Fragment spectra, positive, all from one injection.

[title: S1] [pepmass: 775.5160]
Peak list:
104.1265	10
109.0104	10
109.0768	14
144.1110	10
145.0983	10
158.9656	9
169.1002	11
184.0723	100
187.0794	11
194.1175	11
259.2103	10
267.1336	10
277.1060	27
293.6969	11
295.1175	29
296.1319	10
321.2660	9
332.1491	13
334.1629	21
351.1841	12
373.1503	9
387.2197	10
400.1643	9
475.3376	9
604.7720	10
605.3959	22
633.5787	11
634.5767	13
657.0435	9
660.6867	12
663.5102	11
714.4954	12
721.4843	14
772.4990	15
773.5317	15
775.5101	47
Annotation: Precursor loses 3 H2O to 721.4843. Low-mass fragments fit 109.0768 C6H9N2+. RT 618 s.

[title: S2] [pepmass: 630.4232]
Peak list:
159.0762	17
171.8309	14
177.0861	13
193.1607	16
198.1462	13
205.0877	43
210.0847	13
211.0968	38 (C11H15O4+)
211.1406	13
212.0960	13
215.0687	16 (C13H11O3+)
223.0949	25 (C12H15O4+)
233.0807	15 (C13H13O4+)
235.1342	14
247.1039	13
247.1789	14
251.0914	100 (C13H15O5+)
269.1047	67
270.1053	16
275.0974	13 (C8H19O10+)
279.1595	16 (C16H23O4+)
280.1588	13
284.1511	18
290.1379	18 (C16H20NO4+)
298.3180	14
308.1442	17 (C23H18N+)
325.1608	25 (C17H25O6+)
344.1655	20 (C23H22NO2+)
396.2725	27 (C22H38NO5+)
397.2833	19
450.8119	14
457.2982	16 (C21H45O10+)
489.3133	16
501.3374	16 (C27H49O8+)
518.2806	13
568.4250	25
Annotation: Ion formula probably C33H60NO10+. This scan alone may not settle the call. RT 559 s.

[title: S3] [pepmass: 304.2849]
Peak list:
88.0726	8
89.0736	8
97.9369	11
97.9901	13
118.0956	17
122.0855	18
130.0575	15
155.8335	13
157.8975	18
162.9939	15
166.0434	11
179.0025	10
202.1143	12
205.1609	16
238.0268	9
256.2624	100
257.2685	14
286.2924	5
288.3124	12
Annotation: Composition C17H38NO3+; not identified further. This scan alone may not settle the call. Some main peaks are unassigned, so the spectrum may be mixed. RT 358 s.

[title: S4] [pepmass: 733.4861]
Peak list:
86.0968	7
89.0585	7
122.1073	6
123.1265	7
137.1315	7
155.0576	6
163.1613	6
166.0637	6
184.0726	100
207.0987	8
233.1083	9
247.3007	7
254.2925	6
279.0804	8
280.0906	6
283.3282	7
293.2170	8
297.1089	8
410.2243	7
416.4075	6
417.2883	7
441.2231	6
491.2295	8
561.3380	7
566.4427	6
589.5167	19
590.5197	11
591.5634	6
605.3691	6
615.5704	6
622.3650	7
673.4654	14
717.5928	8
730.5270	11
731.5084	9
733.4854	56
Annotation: Precursor loses C2H4O2 to 673.4654. Low-mass fragments fit 89.0585 C4H9O2+, 86.0968 C5H12N+. RT 624 s.

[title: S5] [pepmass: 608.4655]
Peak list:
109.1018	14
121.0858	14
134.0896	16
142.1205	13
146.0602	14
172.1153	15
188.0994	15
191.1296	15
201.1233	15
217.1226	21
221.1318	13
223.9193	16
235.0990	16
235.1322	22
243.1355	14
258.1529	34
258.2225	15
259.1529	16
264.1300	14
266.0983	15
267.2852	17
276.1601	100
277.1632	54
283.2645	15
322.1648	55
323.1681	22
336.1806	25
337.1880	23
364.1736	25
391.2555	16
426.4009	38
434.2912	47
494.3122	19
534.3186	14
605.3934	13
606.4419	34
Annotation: Low-mass fragments fit 121.0858 C5H13O3+, 109.1018 C8H13+. RT 593 s.

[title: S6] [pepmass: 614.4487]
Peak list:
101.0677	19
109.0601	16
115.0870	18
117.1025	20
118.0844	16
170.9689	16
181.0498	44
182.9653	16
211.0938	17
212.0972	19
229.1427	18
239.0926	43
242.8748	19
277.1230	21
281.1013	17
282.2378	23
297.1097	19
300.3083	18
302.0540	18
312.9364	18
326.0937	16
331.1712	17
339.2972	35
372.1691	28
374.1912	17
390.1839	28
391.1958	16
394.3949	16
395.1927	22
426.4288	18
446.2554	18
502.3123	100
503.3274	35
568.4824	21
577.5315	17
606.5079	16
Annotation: Low-mass fragments fit 118.0844 C5H12NO2+, 117.1025 C5H13N2O+, 115.0870 C5H11N2O+. RT 627 s.

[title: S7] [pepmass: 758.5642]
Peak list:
86.0931	8
89.8690	8
143.1511	6
184.0725	100
185.0698	8
186.0785	7
259.1499	7
261.1314	9
263.9724	10
280.2983	8 (C19H38N+)
295.2700	6
303.1476	7
314.7615	7
419.1992	7
419.2522	6 (C21H40O6P+)
427.8310	8
448.6956	8
459.2418	7
461.2590	6
479.2323	7
485.2537	7
490.1750	8
516.5443	6 (C36H70N+)
520.3236	6
524.2624	8
548.1465	7
549.8839	6
568.8206	7
571.2744	7
610.2164	6
611.1350	7
622.9811	6
707.4373	7
724.1473	6
756.0524	8
758.5606	16 (C42H81NO8P+ (precursor))
Annotation: A weak lead: PC 34:2, C42H80NO8P, [M+H]+. RT 409 s.

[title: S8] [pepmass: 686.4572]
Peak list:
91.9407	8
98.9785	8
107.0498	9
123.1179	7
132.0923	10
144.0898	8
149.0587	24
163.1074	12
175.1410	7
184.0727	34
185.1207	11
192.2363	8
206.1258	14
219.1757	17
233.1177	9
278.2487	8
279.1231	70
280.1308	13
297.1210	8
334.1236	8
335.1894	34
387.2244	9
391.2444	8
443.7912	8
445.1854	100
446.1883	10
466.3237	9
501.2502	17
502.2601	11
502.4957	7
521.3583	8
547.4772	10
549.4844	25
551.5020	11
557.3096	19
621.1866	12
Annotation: Low-mass fragments fit 107.0498 C7H7O+. RT 554 s.

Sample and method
Species named by the depositors: Homo sapiens
Instrument: maXis
Study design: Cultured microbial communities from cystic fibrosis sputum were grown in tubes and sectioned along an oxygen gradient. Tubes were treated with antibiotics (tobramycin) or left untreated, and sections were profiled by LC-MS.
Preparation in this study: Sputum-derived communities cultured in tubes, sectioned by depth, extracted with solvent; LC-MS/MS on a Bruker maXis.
Treatment: untreated
Material: sputum culture section
Data set: 3D WinCF Tubes
Keywords: cystic fibrosis
